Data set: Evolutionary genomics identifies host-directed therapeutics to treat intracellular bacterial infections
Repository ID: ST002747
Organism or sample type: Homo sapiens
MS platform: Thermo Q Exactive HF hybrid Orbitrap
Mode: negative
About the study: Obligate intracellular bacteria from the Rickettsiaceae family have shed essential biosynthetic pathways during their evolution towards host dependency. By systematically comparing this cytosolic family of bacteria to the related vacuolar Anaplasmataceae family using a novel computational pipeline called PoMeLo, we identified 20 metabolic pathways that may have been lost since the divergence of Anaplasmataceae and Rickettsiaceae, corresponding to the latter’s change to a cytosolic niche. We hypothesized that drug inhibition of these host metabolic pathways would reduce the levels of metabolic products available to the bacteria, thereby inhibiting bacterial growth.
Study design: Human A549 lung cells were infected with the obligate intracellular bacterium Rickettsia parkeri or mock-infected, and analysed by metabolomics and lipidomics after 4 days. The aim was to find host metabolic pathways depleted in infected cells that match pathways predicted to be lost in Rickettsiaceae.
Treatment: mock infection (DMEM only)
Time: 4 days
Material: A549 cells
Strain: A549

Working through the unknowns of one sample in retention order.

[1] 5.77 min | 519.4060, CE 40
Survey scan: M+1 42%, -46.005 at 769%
strong (>30%): 473.401 [C31H53O3- (CH2O2 lost)]
medium (5-30%): 301.770 301.812 495.300
Result: Composition C32H55O5-; not identified further. This scan alone may not settle the call. (p = 0.90)

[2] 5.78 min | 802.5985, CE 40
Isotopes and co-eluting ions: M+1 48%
strong (>30%): 253.217 [C16H29O2-] 728.562 279.233 [C18H31O2-] 78.958 59.013
medium (5-30%): 283.265 [C18H35O2-] 152.995 [C3H6O5P-] 281.249 [C18H33O2-] 301.801 715.529 [C40H76O8P- (C4H9NO lost)] 701.512 [C39H74O8P-] 492.348 297.281 [C19H37O2-] 466.332
Result: Probably PC O-34:2, C42H82NO7P, as [M+CH3COO]-. (p = 0.86)

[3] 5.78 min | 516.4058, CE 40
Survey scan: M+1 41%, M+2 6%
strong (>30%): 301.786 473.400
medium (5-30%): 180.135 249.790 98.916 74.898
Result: Ion formula probably C32H54NO4-. This scan alone may not settle the call. Some main peaks are unassigned, so the spectrum may be mixed.

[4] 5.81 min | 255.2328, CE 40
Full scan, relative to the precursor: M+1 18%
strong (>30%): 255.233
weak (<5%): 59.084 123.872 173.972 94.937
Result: Ion formula probably C16H31O2-. This scan alone may not settle the call.

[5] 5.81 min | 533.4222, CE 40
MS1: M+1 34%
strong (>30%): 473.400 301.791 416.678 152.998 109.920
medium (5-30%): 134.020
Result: Ion formula probably C33H57O5-. Some main peaks are unassigned, so the spectrum may be mixed.

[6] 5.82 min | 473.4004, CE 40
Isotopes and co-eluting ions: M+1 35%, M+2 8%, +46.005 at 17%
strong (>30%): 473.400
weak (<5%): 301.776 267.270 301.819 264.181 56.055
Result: Composition C31H53O3-; not identified further. This scan alone may not settle the call.

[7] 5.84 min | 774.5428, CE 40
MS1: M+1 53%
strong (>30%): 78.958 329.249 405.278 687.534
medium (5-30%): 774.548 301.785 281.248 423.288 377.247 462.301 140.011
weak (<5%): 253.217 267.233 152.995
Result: Ion formula probably C45H77NO7P-. This scan alone may not settle the call.

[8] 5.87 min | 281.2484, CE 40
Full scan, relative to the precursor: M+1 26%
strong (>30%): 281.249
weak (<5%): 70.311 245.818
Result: Ion formula probably C18H33O2-. This scan alone may not settle the call.

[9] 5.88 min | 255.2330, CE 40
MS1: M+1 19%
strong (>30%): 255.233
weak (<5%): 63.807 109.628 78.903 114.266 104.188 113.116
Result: Ion formula probably C16H31O2-. This scan alone may not settle the call.

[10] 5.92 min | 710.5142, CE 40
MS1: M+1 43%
strong (>30%): 291.233 [C19H31O2-]
medium (5-30%): 710.517 [C40H73NO7P- precursor] 78.958 59.013 436.285 277.217 [C18H29O2-]
weak (<5%): 305.248 [C20H33O2-] 140.011 [C2H7NO4P-] 196.038 [C5H11NO5P-] 239.239 301.769 301.810 418.275 629.309
Result: Ion formula probably C40H73NO7P-.

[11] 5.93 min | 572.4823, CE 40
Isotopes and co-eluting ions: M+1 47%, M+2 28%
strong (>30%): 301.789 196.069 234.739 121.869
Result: Composition C34H67ClNO3-; not identified further. Another ion of the same compound would help confirm this. Some main peaks are unassigned, so the spectrum may be mixed.

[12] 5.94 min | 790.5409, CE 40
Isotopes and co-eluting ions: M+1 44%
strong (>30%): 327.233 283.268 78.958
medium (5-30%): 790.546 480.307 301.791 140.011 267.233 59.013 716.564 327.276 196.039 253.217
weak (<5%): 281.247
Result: C45H77NO8P-; most likely C45H78NO8P as [M-H]-. No structure assigned.

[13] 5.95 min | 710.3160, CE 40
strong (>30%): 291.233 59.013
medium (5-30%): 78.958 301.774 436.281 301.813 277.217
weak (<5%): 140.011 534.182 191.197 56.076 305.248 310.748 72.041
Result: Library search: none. Tentative formulas, best first: C33H48N3O14- (54% of fragment height). The spectrum may be mixed.

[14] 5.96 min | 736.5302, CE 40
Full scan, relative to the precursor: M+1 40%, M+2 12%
strong (>30%): 303.233 [C20H31O2-] 291.233 [C19H31O2-] 736.531 [C42H75NO7P- precursor]
medium (5-30%): 78.958 301.800 450.300 [C22H45NO6P-] 196.038 [C5H11NO5P-] 59.013 305.249 140.011 [C2H7NO4P-] 462.298 [C23H45NO6P-]
weak (<5%): 259.243 [C19H31-] 317.249 [C21H33O2-] 163.015
Result: Ion formula probably C42H75NO7P-.

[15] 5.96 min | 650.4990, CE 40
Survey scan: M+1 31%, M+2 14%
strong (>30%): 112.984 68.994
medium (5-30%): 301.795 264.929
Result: Ion formula probably C36H69NNaO7-. Another ion of the same compound would help confirm this.

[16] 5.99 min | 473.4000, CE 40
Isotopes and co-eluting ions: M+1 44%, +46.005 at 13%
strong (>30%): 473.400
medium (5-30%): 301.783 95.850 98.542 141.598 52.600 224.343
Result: Composition C31H53O3-; not identified further. This scan alone may not settle the call.

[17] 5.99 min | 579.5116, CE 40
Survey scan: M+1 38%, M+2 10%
strong (>30%): 536.505 [C34H66NO3- (HNCO lost)] 280.265 [C18H34NO-] 301.789 237.223 [C16H29O-]
medium (5-30%): 119.126 401.495
Result: C35H67N2O4-; most likely C35H68N2O4 as [M-H]-. No structure assigned. (p = 0.71).
Ranked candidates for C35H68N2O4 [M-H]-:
12% CCCCCCCCCCCCCC=CC(O)C(COC(N)=O)NC(=O)CCCCCCCCCCCCCCC (in silico)
88% something else

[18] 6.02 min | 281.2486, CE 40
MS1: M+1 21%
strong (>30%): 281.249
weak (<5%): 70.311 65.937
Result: Ion formula probably C18H33O2-. This scan alone may not settle the call.

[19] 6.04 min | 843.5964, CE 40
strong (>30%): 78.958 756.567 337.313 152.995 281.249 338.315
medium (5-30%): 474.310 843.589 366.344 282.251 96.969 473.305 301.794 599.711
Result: Composition C46H85NO10P-; not identified further. What was isolated is the M+1 isotope of that ion.

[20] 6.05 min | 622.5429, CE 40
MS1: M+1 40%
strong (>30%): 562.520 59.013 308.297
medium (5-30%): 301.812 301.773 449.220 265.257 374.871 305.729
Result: Ion formula probably C38H72NO5-. This scan alone may not settle the call.

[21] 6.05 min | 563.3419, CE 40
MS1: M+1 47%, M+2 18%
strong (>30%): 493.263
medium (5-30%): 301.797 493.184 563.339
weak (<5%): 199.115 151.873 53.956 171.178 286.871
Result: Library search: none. Formula: undetermined.

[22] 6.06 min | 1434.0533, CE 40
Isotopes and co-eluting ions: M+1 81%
strong (>30%): 716.524 281.249 [C18H33O2-] 253.218 [C16H29O2-] 255.233 [C16H31O2-]
medium (5-30%): 283.264 [C18H35O2-] 301.772 301.815 140.011 [C2H7NO4P-]
weak (<5%): 281.283 196.038 452.281 963.756 338.131 278.228
Result: Ion formula probably C78H151N2O16P2-. Another ion of the same compound would help confirm this. (p = 0.84)

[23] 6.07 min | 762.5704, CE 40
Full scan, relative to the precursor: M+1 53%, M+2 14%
strong (>30%): 255.233 [C16H31O2-] 702.543 [C39H77NO7P- (C2H4O2 lost)]
medium (5-30%): 303.234 78.958 301.783
weak (<5%): 464.316 135.105 89.940
Result: C41H81NO9P-; most likely C40H80NO7P as [M+HCOO]-. No structure assigned. (p = 0.73)

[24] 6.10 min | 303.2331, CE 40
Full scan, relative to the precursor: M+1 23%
strong (>30%): 303.233 [C20H31O2- precursor]
medium (5-30%): 259.244 [C19H31- (CO2 lost)]
weak (<5%): 59.013 [C2H3O2-] 53.894
Result: C20H31O2-; most likely C20H32O2 as [M-H]-. No structure assigned. This scan alone may not settle the call. (p = 0.72)

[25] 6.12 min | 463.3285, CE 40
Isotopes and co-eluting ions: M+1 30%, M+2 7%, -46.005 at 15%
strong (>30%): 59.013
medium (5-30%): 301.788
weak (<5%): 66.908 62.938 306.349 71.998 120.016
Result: Ion formula probably C24H47O8-. This scan alone may not settle the call.

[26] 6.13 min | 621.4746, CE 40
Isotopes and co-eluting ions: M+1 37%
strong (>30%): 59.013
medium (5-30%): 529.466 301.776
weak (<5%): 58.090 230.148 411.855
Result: C37H65O7-; most likely C37H66O7 as [M-H]-. No structure assigned.

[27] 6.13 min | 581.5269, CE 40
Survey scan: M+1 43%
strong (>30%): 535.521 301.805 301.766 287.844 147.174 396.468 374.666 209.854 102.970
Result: Ion formula probably C35H69N2O4-. This scan alone may not settle the call. Some main peaks are unassigned, so the spectrum may be mixed.

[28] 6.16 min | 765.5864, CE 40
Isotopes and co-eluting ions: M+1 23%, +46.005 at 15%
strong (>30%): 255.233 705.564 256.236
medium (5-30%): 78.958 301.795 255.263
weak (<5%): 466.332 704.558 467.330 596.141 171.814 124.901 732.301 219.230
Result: Composition C41H83NO9P-; not identified further. What was isolated is the M+1 isotope of that ion.

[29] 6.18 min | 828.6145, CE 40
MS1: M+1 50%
strong (>30%): 281.249 [C18H33O2-] 754.575 [C43H81NO7P- (C3H6O2 lost)] 305.249 [C20H33O2-] 59.013
medium (5-30%): 78.958 301.807 490.331 [C25H49NO6P-] 466.327
weak (<5%): 277.217 [C18H29O2-] 168.043 407.838 102.963
Result: A weak lead: PC O-36:3, C44H84NO7P, [M+CH3COO]-. (p = 0.71)
